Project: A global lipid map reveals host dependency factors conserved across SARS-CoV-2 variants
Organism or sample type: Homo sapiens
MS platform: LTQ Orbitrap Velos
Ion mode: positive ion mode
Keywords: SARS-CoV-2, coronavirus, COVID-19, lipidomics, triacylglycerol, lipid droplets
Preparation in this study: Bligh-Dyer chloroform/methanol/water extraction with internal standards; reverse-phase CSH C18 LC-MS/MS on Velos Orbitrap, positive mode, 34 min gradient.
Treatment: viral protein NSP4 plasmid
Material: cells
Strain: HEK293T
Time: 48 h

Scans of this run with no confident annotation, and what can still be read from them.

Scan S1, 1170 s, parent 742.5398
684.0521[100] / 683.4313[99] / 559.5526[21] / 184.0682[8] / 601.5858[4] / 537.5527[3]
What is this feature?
Tentative composition C39H78NNaO8P+. A better scan would help confirm this. Much of the strong signal is not assigned to this ion.

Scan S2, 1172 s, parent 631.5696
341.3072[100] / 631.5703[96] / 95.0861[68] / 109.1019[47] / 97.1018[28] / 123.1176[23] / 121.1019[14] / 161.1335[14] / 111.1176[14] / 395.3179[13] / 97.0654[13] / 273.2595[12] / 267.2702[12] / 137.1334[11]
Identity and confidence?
Fragment formulas: 341.3072 C21H41O3+, 109.1019 C8H13+, 97.1018 C7H13+, 95.0861 C7H11+. Likely formula C41H76O5 ([M+H-H2O]+, ion C41H75O4+). Likely class: Glycerolipids.

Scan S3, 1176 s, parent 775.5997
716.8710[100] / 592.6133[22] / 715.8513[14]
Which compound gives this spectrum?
Tentative composition C42H84N2O8P+. A better scan would help confirm this. Much of the strong signal is not assigned to this ion.

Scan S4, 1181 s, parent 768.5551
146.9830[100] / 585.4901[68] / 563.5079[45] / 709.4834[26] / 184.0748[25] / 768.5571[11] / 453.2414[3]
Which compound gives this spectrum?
Peaks explained: 709.4834 C38H71NaO8P+, 563.5079 C36H67O4+, 146.9830 C2H5NaO4P+. Likely formula C41H80NO8P ([M+Na]+, ion C41H80NNaO8P+). Likely class: Glycerophospholipids.

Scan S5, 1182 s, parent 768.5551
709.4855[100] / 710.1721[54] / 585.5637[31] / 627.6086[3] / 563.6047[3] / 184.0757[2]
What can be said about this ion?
Tentative composition C41H80NNaO8P+. A better scan would help confirm this. Much of the strong signal is not assigned to this ion.

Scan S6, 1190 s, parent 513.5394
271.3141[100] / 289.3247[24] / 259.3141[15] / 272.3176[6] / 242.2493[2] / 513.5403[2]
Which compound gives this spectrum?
Likely inorganic or metal-containing ion. A better scan would help confirm this.

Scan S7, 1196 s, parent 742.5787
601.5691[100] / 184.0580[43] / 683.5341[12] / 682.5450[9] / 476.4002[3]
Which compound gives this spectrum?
Tentative composition C42H81NO7P+.

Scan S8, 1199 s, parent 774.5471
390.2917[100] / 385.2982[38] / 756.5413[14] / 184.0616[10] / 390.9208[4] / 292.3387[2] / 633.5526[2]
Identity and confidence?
Tentative composition C45H77NO7P+. A better scan would help confirm this.
